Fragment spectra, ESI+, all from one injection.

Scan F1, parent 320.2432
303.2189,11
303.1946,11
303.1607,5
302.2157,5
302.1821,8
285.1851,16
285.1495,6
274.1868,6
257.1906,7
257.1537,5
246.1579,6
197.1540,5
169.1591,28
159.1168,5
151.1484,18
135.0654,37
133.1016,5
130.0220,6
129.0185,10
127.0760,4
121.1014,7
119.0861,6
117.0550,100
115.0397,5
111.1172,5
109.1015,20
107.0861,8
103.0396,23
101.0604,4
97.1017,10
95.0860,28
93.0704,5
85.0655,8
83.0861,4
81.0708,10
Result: Best ion formula, uncertain: C16H34NO5+. Eluted at 9.7 min.
Annotated peaks: 81.0708 C6H9+; 83.0861 C6H11+; 85.0655 C5H9O+; 93.0704 C7H9+; 95.0860 C7H11+; 97.1017 C7H13+; 101.0604 C5H9O2+; 103.0396 C4H7O3+; 107.0861 C8H11+; 109.1015 C8H13+; 111.1172 C8H15+; 115.0397 C5H7O3+; 117.0550 C5H9O3+; 119.0861 C9H11+; 121.1014 C9H13+; 127.0760 C7H11O2+; 129.0185 C5H5O4+; 133.1016 C10H13+; 135.0654 C5H11O4+; 151.1484 C11H19+; 159.1168 C12H15+; 169.1591 C11H21O+

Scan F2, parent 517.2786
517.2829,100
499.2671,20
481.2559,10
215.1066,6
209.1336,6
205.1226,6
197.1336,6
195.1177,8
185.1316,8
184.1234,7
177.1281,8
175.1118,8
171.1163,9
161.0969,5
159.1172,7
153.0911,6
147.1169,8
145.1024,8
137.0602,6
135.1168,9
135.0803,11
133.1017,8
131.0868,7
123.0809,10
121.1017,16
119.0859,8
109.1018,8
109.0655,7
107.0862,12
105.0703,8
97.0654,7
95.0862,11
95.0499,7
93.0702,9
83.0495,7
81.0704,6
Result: Ranked ion formulas (unconfirmed): C31H35F2N4O+ (score 0.85, explains 86%). The first would be C31H34F2N4O as [M+H]+. Under C31H35F2N4O+: fragments: 499.2671 C31H33F2N4+, 177.1281 C12H17O+, 175.1118 C12H15O+, 161.0969 C11H13O+, 159.1172 C12H15+, 147.1169 C11H15+, 135.1168 C10H15+, 135.0803 C9H11O+, 123.0809 C8H11O+, 121.1017 C9H13+, 119.0859 C9H11+, 109.1018 C8H13+, 109.0655 C7H9O+, 105.0703 C8H9+, 97.0654 C6H9O+, 95.0862 C7H11+, 95.0499 C6H7O+, 93.0702 C7H9+, 83.0495 C5H7O+, 81.0704 C6H9+. Eluted at 9.5 min.

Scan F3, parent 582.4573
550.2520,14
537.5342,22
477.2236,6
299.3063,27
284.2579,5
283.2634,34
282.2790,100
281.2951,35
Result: Composition C30H64NO9+; not identified further. A better scan would help confirm this. Eluted at 11.4 min.

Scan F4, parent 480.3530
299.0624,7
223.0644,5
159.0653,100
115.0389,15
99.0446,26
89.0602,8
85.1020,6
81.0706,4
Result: Best ion formula, uncertain: C24H50NO8+. This ion alone may not settle the call. Estimated probability 0.57. Eluted at 11.0 min.
Annotated peaks: 81.0706 C6H9+; 85.1020 C6H13+; 89.0602 C4H9O2+; 99.0446 C5H7O2+; 115.0389 C5H7O3+; 159.0653 C7H11O4+

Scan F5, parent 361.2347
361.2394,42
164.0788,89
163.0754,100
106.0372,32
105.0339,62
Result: Best ion formula, uncertain: C20H34NaO4+. Estimated probability 0.73. Eluted at 10.4 min.
Annotated peaks: 105.0339 C7H5O+; 163.0754 C10H11O2+; 361.2394 precursor

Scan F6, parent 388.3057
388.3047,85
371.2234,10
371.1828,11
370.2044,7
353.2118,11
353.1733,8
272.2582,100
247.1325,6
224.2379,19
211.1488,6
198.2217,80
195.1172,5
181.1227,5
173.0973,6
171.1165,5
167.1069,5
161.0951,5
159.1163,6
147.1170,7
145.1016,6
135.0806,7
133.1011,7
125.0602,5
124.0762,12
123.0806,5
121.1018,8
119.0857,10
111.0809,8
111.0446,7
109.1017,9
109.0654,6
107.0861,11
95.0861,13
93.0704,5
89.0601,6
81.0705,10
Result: Best ion formula, uncertain: C21H42NO5+. Estimated probability 0.86. Eluted at 9.6 min.
Annotated peaks: 81.0705 C6H9+; 93.0704 C7H9+; 95.0861 C7H11+; 107.0861 C8H11+; 109.0654 C7H9O+; 109.1017 C8H13+; 111.0446 C6H7O2+; 111.0809 C7H11O+; 119.0857 C9H11+; 121.1018 C9H13+; 123.0806 C8H11O+; 124.0762 C7H10NO+; 125.0602 C7H9O2+; 133.1011 C10H13+; 135.0806 C9H11O+; 145.1016 C11H13+; 147.1170 C11H15+; 167.1069 C10H15O2+; 171.1165 C13H15+; 173.0973 C12H13O+; 181.1227 C11H17O2+; 195.1172 C15H15+; 198.2217 C13H28N+; 211.1488 C16H19+; 224.2379 C15H30N+; 388.3047 precursor

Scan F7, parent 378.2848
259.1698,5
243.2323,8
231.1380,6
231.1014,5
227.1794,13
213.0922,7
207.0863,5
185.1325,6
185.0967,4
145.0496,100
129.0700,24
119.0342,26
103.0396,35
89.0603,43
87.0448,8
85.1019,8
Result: By mass alone: 129.0700 C10H9+, 119.0342 C4H7O4+, 103.0396 C4H7O3+, 89.0603 C4H9O2+, 87.0448 C4H7O2+, 85.1019 C6H13+. Often a marker: 89.0603 (polyethylene glycol unit); isomers are possible. Eluted at 11.0 min.

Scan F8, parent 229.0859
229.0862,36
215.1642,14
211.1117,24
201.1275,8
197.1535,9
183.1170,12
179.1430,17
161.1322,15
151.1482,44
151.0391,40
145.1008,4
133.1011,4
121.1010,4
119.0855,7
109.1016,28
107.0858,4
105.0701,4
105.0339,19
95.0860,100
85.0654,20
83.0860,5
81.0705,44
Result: C14H13O3+; most likely C14H12O3 as [M+H]+. No structure assigned. Eluted at 10.0 min.

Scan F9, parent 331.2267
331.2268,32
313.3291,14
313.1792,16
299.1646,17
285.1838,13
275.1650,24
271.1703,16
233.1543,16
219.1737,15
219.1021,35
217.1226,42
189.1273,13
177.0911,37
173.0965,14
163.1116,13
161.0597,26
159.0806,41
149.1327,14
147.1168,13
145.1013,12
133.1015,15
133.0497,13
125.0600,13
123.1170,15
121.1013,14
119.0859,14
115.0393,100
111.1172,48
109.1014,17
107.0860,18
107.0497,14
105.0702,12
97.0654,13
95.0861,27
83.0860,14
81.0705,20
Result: C21H31O3+; most likely C21H30O3 as [M+H]+. No structure assigned. Estimated probability 0.83. Eluted at 10.3 min.
Annotated peaks: 81.0705 C6H9+; 83.0860 C6H11+; 95.0861 C7H11+; 97.0654 C6H9O+; 105.0702 C8H9+; 107.0497 C7H7O+; 107.0860 C8H11+; 109.1014 C8H13+; 111.1172 C8H15+; 115.0393 C5H7O3+; 119.0859 C9H11+; 121.1013 C9H13+; 123.1170 C9H15+; 125.0600 C7H9O2+; 133.1015 C10H13+; 145.1013 C11H13+; 147.1168 C11H15+; 149.1327 C11H17+; 159.0806 C11H11O+; 161.0597 C10H9O2+; 163.1116 C11H15O+; 173.0965 C12H13O+; 177.0911 C11H13O2+; 189.1273 C13H17O+; 217.1226 C14H17O2+; 219.1021 C13H15O3+; 233.1543 C15H21O2+ (C6H10O lost); 271.1703 C18H23O2+ (C3H8O lost); 275.1650 C17H23O3+ (C4H8 lost); 331.2268 precursor

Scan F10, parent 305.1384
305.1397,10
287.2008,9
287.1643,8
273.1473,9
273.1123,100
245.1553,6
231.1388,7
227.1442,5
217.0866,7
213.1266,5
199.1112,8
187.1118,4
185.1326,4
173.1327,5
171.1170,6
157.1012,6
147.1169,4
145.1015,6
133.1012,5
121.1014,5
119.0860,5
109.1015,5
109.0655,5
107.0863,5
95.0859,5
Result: Best ion formula, uncertain: C17H21O5+. Estimated probability 0.81. Eluted at 9.9 min.
Annotated peaks: 95.0859 C7H11+; 107.0863 C8H11+; 109.0655 C7H9O+; 109.1015 C8H13+; 119.0860 C9H11+; 121.1014 C9H13+; 133.1012 C10H13+; 145.1015 C11H13+; 147.1169 C11H15+; 157.1012 C12H13+; 171.1170 C13H15+; 173.1327 C13H17+; 185.1326 C14H17+; 187.1118 C13H15O+; 217.0866 C13H13O3+ (C4H8O2 lost); 227.1442 C16H19O+ (CH2O4 lost); 231.1388 C15H19O2+ (C2H2O3 lost); 273.1123 C16H17O4+ (CH4O lost); 305.1397 precursor

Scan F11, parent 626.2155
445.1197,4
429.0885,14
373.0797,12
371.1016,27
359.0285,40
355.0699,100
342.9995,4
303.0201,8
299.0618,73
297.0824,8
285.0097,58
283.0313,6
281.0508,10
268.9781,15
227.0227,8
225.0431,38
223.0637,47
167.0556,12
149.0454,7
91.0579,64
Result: Likely siloxane background ion. Estimated probability 0.95. Eluted at 10.5 min.

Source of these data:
Source given for the study: environmental samples
Acquired on: Q Exactive
Preparation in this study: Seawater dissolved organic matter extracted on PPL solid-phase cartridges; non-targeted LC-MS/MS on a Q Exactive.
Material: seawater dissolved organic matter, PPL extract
Extract: PPL solid-phase extraction
Setting: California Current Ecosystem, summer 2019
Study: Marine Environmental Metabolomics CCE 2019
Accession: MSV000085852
